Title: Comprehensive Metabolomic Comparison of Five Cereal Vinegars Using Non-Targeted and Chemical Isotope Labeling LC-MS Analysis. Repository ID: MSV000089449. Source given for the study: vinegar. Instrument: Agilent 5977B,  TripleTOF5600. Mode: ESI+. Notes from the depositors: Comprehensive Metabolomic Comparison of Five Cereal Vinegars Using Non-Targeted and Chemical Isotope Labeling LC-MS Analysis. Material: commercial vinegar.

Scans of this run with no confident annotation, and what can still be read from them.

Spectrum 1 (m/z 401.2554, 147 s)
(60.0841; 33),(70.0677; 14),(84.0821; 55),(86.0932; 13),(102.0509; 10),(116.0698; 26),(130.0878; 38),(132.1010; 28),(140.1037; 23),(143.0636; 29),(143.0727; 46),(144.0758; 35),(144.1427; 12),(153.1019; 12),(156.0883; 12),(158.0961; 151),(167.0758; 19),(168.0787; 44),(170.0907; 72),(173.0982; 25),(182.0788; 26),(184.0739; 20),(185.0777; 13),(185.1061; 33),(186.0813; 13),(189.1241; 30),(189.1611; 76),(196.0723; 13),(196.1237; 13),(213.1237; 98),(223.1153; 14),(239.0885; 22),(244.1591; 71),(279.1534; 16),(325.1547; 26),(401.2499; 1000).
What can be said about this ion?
By mass alone: 158.0961 C11H12N+, 116.0698 C5H10NO2+, 84.0821 C5H10N+. No confident formula. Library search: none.

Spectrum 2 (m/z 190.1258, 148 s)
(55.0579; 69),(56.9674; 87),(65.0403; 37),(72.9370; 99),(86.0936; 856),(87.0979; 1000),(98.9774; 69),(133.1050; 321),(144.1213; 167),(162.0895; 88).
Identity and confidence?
Composition C8H17N2O3+; not identified further. What was isolated is the M+1 isotope of that ion.

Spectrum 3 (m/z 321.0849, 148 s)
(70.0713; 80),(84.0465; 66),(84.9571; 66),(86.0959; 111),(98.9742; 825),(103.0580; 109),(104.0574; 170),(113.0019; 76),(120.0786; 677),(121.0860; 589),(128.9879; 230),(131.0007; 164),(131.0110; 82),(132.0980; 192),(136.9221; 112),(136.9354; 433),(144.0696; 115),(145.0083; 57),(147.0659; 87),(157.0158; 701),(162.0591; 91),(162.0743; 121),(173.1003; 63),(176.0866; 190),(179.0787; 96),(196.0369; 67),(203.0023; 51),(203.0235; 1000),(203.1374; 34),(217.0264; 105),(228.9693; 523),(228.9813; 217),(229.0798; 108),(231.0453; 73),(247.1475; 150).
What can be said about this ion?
By mass alone: 121.0860 C5H13O3+, 86.0959 C5H12N+. No confident formula. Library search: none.

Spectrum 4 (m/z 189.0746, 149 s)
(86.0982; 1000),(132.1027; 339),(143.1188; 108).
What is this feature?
No confident formula. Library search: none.

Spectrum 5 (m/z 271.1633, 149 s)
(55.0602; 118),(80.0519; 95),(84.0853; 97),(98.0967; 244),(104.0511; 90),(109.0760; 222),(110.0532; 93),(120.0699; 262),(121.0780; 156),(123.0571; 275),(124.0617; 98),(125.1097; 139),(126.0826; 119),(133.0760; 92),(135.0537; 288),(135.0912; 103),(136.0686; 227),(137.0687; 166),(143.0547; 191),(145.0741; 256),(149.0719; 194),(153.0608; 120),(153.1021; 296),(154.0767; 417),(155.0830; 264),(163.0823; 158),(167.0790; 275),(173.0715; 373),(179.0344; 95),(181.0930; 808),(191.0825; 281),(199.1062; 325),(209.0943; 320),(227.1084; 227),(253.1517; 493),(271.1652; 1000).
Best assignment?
By mass alone: 109.0760 C6H9N2+, 98.0967 C6H12N+. No confident formula. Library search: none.

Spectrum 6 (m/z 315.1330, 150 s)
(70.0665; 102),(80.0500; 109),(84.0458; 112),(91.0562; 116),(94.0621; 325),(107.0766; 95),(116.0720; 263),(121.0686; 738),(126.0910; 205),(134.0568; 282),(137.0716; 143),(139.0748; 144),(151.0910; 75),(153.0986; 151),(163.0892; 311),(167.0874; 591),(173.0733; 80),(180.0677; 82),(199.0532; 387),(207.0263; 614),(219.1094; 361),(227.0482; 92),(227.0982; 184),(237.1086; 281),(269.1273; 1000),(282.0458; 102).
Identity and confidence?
Best ion formula, uncertain: C17H19N2O4+.

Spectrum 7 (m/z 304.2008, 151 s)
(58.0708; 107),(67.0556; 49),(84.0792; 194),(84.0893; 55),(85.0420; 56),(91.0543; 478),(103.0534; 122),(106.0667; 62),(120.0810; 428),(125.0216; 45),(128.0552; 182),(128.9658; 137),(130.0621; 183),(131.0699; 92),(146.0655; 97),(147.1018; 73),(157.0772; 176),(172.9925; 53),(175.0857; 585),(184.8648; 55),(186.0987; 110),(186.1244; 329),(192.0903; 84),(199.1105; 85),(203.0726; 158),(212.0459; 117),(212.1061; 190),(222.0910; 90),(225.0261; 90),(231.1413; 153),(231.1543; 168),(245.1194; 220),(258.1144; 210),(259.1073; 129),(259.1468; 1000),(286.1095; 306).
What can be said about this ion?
By mass alone: 120.0810 C8H10N+, 91.0543 C7H7+. No confident formula. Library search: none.

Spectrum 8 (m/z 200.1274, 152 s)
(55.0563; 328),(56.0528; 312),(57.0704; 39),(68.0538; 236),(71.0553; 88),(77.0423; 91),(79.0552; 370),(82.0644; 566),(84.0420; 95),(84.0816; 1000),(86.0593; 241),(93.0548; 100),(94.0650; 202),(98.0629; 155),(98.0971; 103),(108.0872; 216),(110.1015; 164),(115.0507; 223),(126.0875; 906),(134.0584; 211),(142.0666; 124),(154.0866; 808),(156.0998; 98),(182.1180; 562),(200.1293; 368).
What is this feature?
Precursor loses H2O to 182.1180, C2H6O to 154.0866. By mass alone: 98.0971 C6H12N+, 94.0650 C6H8N+, 93.0548 C3H9O3+, 86.0593 C4H8NO+, 84.0816 C5H10N+, 79.0552 C6H7+. No confident formula. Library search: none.

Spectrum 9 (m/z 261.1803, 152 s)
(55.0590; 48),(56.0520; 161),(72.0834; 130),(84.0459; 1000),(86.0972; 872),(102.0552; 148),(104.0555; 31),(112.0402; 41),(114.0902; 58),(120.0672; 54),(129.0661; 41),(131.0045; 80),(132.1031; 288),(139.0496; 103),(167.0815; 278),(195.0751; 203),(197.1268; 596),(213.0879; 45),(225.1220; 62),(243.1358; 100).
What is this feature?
By mass alone: 132.1031 C6H14NO2+, 102.0552 C4H8NO2+, 86.0972 C5H12N+. No confident formula. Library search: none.

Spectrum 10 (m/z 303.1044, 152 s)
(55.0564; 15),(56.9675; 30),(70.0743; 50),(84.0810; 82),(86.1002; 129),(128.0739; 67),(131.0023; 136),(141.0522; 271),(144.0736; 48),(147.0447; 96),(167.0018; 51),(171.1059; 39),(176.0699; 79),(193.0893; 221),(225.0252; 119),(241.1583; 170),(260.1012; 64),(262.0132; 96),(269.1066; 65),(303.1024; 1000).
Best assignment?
Precursor loses C6H10O5 to 141.0522. By mass alone: 84.0810 C5H10N+. No confident formula. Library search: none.

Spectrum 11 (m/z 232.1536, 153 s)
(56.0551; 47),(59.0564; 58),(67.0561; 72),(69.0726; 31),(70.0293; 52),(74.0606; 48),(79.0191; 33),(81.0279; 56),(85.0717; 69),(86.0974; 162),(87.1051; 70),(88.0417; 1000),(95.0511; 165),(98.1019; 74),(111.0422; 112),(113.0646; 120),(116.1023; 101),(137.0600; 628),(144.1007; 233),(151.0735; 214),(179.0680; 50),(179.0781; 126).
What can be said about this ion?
Best ion formula, uncertain: C11H22NO4+. Much of the strong signal is not assigned to this ion.

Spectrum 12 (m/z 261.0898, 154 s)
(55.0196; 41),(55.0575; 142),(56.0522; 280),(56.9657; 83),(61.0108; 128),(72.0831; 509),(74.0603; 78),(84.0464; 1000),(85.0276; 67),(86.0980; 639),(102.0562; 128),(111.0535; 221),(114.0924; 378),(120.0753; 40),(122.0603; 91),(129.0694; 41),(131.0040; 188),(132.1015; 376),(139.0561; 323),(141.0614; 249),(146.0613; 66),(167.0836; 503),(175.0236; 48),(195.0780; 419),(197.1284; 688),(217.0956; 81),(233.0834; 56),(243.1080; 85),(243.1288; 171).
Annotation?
Best ion formula, uncertain: C10H17N2O4S+.

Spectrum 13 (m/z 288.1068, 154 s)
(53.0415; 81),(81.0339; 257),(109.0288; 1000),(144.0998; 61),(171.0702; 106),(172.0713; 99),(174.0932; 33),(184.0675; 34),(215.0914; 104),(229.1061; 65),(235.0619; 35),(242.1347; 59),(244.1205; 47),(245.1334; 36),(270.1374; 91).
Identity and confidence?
Best ion formula, uncertain: C12H18NO7+.
Assigned peaks: 81.0339: C5H5O+; 109.0288: C6H5O2+; 215.0914: C10H15O5+ loss of C2H3NO2; 229.1061: C11H17O5+ loss of CHNO2

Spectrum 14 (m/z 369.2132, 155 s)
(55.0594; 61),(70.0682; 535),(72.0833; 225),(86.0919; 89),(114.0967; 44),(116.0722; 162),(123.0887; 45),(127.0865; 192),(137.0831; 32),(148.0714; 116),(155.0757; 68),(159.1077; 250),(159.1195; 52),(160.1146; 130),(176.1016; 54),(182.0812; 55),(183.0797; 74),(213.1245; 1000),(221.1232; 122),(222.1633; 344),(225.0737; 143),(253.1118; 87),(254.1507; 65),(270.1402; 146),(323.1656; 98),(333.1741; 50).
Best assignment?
Likely formula C17H28N4O5 ([M+H]+, ion C17H29N4O5+).
Assigned peaks: 127.0865: C6H11N2O+; 148.0714: C4H10N3O3+; 182.0812: C9H12NO3+; 213.1245: C10H17N2O3+; 222.1633: C14H22O2+•; 225.0737: C9H11N3O4+•; 254.1507: C12H20N3O3+
Structure candidates for C17H28N4O5 [M+H]+, most likely first: 8% CC(C)C(N)C(=O)NCC(=O)N1CCCC1C(=O)N1CCCC1C(=O)O (in silico); 4% CC(C)C(NC(=O)CN)C(=O)N1CCCC1C(=O)N1CCCC1C(=O)O (in silico); 3% CC(NC(=O)C(C)(C)N)C(=O)N1CCCC1C(=O)N1CCCC1C(=O)O (in silico); 85% something else

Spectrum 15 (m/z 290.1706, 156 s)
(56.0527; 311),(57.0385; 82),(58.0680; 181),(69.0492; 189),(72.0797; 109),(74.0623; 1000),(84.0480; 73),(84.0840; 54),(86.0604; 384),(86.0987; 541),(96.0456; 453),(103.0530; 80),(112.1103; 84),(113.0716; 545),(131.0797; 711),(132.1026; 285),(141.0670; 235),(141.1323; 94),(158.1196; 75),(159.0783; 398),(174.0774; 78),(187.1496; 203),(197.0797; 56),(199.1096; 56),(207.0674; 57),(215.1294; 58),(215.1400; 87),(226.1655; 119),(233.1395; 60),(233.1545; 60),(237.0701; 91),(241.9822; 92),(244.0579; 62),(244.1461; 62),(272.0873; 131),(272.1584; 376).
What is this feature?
Composition C12H24N3O5+; not identified further. This scan alone may not settle the call.

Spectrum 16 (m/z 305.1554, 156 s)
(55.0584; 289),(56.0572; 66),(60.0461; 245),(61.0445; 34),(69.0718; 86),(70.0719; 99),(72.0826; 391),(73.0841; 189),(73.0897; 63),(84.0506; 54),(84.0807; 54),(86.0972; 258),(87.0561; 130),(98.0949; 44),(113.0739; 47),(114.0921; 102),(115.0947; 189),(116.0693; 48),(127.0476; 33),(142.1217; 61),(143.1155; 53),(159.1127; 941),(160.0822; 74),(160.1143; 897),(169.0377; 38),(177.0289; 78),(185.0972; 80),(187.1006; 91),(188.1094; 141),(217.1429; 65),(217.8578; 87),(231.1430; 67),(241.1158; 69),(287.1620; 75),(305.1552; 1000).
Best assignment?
By mass alone: 114.0921 C6H12NO+, 87.0561 C3H7N2O+, 86.0972 C5H12N+, 84.0807 C5H10N+. No confident formula. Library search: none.
